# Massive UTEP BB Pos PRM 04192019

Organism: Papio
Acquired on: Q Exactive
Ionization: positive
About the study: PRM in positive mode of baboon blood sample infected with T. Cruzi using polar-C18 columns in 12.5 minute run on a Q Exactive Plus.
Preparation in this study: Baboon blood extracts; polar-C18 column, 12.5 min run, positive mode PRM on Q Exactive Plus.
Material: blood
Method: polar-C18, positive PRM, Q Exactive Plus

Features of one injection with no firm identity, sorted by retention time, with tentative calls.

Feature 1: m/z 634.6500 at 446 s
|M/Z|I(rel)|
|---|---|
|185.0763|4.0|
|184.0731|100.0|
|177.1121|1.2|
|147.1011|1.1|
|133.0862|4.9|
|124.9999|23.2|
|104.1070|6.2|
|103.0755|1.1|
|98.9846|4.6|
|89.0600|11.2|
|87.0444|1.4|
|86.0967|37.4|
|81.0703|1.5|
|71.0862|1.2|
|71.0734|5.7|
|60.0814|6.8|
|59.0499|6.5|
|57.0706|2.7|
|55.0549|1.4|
By mass alone: 104.1070 C5H14NO+, 89.0600 C4H9O2+, 86.0967 C5H12N+, 60.0814 C3H10N+, 59.0499 C3H7O+.

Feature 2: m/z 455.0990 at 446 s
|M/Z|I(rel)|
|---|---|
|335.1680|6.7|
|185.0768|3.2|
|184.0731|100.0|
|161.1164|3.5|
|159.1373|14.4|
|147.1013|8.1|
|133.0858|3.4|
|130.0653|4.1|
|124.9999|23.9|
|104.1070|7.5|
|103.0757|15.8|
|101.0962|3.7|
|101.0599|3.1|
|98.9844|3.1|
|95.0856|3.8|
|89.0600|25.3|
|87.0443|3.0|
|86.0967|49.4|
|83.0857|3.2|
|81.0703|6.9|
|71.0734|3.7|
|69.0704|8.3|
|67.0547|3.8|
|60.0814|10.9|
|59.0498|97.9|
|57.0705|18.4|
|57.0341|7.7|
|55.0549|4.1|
By mass alone: 104.1070 C5H14NO+, 89.0600 C4H9O2+, 86.0967 C5H12N+, 81.0703 C6H9+, 69.0704 C5H9+, 60.0814 C3H10N+, 59.0498 C3H7O+, 57.0705 C4H9+, 57.0341 C3H5O+.

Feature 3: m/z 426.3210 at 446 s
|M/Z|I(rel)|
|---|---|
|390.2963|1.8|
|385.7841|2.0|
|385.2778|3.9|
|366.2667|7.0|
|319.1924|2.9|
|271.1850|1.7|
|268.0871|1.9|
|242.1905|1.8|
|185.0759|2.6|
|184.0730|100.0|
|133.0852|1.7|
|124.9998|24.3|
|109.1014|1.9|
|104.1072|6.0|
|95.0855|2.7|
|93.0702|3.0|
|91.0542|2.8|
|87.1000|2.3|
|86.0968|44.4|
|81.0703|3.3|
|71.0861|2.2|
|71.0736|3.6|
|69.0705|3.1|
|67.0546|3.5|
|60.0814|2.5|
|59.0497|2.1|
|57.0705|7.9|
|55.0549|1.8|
By mass alone: 104.1072 C5H14NO+, 86.0968 C5H12N+, 57.0705 C4H9+.

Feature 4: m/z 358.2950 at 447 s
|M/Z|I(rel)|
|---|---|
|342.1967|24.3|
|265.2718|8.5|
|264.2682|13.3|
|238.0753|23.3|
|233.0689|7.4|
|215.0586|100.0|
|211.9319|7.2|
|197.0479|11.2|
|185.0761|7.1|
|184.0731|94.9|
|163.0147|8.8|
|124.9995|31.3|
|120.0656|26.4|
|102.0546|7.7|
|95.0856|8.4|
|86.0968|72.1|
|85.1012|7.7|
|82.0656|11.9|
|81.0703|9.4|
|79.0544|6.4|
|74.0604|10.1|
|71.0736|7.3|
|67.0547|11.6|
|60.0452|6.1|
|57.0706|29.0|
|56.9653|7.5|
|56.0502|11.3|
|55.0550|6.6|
By mass alone: 120.0656 C4H10NO3+, 102.0546 C4H8NO2+, 95.0856 C7H11+, 86.0968 C5H12N+, 85.1012 C6H13+, 82.0656 C5H8N+, 81.0703 C6H9+, 79.0544 C6H7+, 74.0604 C3H8NO+, 67.0547 C5H7+, 60.0452 C2H6NO+, 57.0706 C4H9+, 56.0502 C3H6N+, 55.0550 C4H7+.

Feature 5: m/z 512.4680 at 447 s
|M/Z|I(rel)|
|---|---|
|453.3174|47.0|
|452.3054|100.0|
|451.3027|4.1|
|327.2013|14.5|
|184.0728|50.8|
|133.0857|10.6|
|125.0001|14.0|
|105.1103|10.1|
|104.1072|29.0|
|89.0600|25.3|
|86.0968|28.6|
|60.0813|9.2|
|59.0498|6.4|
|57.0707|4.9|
By mass alone: 104.1072 C5H14NO+, 89.0600 C4H9O2+, 86.0968 C5H12N+, 60.0813 C3H10N+, 59.0498 C3H7O+.

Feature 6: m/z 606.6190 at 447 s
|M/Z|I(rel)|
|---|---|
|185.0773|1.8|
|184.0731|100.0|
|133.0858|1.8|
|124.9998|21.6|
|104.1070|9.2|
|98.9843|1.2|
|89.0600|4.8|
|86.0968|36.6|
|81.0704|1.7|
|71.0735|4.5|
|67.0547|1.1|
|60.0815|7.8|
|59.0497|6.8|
By mass alone: 104.1070 C5H14NO+, 86.0968 C5H12N+, 60.0815 C3H10N+, 59.0497 C3H7O+.

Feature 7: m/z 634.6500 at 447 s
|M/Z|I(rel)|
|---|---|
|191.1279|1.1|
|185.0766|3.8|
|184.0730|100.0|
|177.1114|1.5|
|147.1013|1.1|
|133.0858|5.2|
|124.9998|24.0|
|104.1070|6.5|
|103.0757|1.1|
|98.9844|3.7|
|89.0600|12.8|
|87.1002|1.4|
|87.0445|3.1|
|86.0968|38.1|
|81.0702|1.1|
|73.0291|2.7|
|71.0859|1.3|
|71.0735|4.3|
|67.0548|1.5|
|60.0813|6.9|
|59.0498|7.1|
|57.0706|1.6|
By mass alone: 104.1070 C5H14NO+, 89.0600 C4H9O2+, 86.0968 C5H12N+, 60.0813 C3H10N+, 59.0498 C3H7O+.

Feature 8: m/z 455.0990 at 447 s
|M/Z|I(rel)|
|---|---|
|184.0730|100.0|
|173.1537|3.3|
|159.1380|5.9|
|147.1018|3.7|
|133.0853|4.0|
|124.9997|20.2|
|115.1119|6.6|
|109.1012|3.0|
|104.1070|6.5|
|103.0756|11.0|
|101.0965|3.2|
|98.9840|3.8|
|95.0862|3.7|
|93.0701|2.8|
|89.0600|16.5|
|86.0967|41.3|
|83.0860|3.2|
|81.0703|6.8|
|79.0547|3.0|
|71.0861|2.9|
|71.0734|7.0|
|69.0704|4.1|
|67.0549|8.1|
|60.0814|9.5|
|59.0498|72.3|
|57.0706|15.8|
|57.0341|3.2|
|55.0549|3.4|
By mass alone: 104.1070 C5H14NO+, 89.0600 C4H9O2+, 86.0967 C5H12N+, 81.0703 C6H9+, 67.0549 C5H7+, 60.0814 C3H10N+, 59.0498 C3H7O+, 57.0706 C4H9+.

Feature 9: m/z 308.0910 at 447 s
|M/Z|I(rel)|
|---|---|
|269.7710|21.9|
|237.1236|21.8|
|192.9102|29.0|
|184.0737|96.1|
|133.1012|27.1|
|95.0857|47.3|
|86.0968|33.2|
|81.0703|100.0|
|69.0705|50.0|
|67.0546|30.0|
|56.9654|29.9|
Ranked ion formulas (unconfirmed): C18H14NO4+ (71% of fragment height); C10H18N3O6S+ (71% of fragment height). By mass alone: 95.0857 C7H11+, 86.0968 C5H12N+, 81.0703 C6H9+, 69.0705 C5H9+, 67.0546 C5H7+.

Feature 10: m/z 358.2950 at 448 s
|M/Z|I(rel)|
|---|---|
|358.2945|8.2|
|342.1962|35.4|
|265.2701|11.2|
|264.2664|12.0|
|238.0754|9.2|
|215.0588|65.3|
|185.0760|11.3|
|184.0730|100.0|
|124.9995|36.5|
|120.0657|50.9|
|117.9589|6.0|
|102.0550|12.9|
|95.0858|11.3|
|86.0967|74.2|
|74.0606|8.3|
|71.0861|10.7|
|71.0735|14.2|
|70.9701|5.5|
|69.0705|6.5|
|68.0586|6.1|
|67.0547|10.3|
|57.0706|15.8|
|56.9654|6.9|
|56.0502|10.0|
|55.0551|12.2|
By mass alone: 120.0657 C4H10NO3+, 102.0550 C4H8NO2+, 95.0858 C7H11+, 86.0967 C5H12N+, 74.0606 C3H8NO+, 71.0861 C5H11+, 69.0705 C5H9+, 67.0547 C5H7+, 57.0706 C4H9+, 56.0502 C3H6N+, 55.0551 C4H7+.

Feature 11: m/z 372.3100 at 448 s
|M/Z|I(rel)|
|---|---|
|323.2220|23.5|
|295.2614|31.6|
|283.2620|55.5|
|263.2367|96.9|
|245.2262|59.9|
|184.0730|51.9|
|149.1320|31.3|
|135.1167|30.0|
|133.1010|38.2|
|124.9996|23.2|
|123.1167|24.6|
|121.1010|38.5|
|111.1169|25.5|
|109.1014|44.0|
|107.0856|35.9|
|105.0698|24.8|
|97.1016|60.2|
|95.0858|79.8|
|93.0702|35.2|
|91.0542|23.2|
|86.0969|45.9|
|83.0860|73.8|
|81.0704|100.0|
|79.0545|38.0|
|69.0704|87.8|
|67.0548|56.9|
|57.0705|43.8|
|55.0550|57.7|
Ranked ion formulas (unconfirmed): C21H42NO4+ (100% of fragment height). Assuming C21H42NO4+: peaks explained: 295.2614 C19H35O2+, 283.2620 C18H35O2+, 263.2367 C18H31O+, 245.2262 C18H29+, 149.1320 C11H17+, 135.1167 C10H15+, 133.1010 C10H13+, 123.1167 C9H15+, 121.1010 C9H13+, 111.1169 C8H15+, 109.1014 C8H13+, 107.0856 C8H11+, 105.0698 C8H9+, 97.1016 C7H13+, 95.0858 C7H11+, 93.0702 C7H9+, 91.0542 C7H7+, 83.0860 C6H11+, 81.0704 C6H9+, 79.0545 C6H7+, 69.0704 C5H9+, 67.0548 C5H7+, 57.0705 C4H9+, 55.0550 C4H7+.

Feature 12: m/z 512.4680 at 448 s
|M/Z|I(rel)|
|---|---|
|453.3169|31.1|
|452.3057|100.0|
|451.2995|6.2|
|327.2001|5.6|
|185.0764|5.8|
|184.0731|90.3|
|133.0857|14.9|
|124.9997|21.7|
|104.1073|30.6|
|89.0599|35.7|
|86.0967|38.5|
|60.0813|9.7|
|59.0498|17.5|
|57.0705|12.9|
By mass alone: 104.1073 C5H14NO+, 89.0599 C4H9O2+, 86.0967 C5H12N+, 60.0813 C3H10N+, 59.0498 C3H7O+, 57.0705 C4H9+.

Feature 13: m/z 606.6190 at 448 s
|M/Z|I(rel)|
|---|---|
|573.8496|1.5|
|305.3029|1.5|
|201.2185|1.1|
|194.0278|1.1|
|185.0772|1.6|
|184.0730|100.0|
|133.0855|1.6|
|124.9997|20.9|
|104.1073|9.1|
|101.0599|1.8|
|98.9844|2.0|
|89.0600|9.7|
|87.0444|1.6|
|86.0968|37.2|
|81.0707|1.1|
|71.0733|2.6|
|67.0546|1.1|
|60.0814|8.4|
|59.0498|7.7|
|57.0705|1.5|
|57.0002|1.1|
By mass alone: 104.1073 C5H14NO+, 89.0600 C4H9O2+, 86.0968 C5H12N+, 60.0814 C3H10N+, 59.0498 C3H7O+.

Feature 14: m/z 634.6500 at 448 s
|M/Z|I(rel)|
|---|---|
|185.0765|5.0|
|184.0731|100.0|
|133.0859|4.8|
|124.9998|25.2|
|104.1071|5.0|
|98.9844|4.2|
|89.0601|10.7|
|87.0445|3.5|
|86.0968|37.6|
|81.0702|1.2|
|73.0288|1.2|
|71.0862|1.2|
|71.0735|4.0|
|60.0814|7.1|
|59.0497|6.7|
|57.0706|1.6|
By mass alone: 104.1071 C5H14NO+, 89.0601 C4H9O2+, 86.0968 C5H12N+, 60.0814 C3H10N+, 59.0497 C3H7O+.

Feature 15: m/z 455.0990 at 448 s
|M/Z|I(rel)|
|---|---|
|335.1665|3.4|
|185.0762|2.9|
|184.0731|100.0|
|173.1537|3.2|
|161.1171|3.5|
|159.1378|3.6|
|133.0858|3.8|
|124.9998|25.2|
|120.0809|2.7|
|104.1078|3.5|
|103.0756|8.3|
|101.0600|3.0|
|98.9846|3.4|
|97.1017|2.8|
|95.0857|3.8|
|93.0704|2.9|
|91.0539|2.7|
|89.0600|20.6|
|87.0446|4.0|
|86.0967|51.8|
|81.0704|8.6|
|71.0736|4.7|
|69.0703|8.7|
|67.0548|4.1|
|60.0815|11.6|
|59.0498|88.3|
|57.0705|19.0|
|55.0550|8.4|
By mass alone: 89.0600 C4H9O2+, 86.0967 C5H12N+, 81.0704 C6H9+, 69.0703 C5H9+, 60.0815 C3H10N+, 59.0498 C3H7O+, 57.0705 C4H9+, 55.0550 C4H7+.
